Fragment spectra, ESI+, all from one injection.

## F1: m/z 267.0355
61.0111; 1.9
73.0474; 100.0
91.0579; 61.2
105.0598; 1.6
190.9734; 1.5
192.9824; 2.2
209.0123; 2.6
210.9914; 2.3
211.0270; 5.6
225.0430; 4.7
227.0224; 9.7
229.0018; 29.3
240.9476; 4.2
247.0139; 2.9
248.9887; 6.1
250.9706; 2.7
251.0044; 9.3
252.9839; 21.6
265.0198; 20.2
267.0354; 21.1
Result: Reads as metal adduct ion. This scan alone may not settle the call. Confidence 0.95. Eluted at 959 s.

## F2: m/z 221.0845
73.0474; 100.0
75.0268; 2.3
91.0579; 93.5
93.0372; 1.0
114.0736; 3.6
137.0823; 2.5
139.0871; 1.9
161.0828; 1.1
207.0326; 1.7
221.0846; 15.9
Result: Reads as metal adduct ion. Confidence 0.97. Eluted at 958 s.

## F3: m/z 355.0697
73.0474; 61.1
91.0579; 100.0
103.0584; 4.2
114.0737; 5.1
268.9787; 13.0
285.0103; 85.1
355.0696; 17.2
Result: Reads as siloxane background ion. Confidence 0.95. Eluted at 959 s.

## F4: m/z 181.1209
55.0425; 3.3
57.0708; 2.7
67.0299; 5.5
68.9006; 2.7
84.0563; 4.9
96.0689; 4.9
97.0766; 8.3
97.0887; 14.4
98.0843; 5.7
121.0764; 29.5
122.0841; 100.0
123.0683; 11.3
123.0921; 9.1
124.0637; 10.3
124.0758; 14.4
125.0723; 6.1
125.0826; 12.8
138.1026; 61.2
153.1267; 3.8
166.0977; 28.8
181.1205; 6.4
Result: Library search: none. Formula: undetermined. By mass alone: 166.0977 C8H12N3O+, 138.1026 C7H12N3+, 125.0826 C5H9N4+, 124.0758 C7H10NO+, 123.0921 C7H11N2+, 121.0764 C7H9N2+. Eluted at 956 s.

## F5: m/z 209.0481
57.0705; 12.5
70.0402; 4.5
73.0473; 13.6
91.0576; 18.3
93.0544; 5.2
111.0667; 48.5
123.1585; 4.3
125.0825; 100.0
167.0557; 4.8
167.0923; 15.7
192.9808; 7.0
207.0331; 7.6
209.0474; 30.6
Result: Reads as metal adduct ion. This scan alone may not settle the call. Confidence 0.95. Eluted at 956 s.

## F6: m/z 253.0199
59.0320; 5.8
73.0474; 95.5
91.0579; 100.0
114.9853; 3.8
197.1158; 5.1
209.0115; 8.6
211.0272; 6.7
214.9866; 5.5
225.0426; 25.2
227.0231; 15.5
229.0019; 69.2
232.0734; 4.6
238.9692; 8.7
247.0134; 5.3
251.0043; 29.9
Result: Reads as iron adduct ion (FeC7H17O4S+). Confidence 0.92. Eluted at 958 s.

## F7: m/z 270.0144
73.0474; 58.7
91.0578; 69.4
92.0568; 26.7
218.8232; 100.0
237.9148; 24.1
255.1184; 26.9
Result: Reads as siloxane background ion. This scan alone may not settle the call. Confidence 0.93. Eluted at 959 s.

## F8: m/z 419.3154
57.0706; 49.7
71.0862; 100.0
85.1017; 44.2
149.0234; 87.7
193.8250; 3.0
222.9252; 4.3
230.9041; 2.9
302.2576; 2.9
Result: C26H43O4+; most likely C26H42O4 as [M+H]+. No structure assigned. Likely class: Benzene and substituted derivatives. Confidence 0.98. Eluted at 956 s.
Assigned peaks: 149.0234 = C8H5O3+ | 85.1017 = C6H13+ | 71.0862 = C5H11+ | 57.0706 = C4H9+
Ranked candidates for C26H42O4 [M+H]+: Diisononyl phthalate, CC(C)CCCCCCOC(=O)c1ccccc1C(=O)OCCCCCCC(C)C: 30% | Bis(3,5,5-trimethylhexyl) phthalate, CC(CCOC(=O)c1ccccc1C(=O)OCCC(C)CC(C)(C)C)CC(C)(C)C: 5% | bis(2,4-dimethylheptyl) benzene-1,2-dicarboxylate, CCCC(C)CC(C)COC(=O)c1ccccc1C(=O)OCC(C)CC(C)CCC: 3% | none of these: 62%

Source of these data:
Mass spectrometer: Q Exactive HF
Preparation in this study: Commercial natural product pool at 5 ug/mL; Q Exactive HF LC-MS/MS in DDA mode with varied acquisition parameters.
Dose: 5 ug/mL
Material: commercial natural products pool
Method: DDA, AGC target 1E5
Project: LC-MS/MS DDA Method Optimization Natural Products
Keywords: Natural compounds, Parameters, DDA
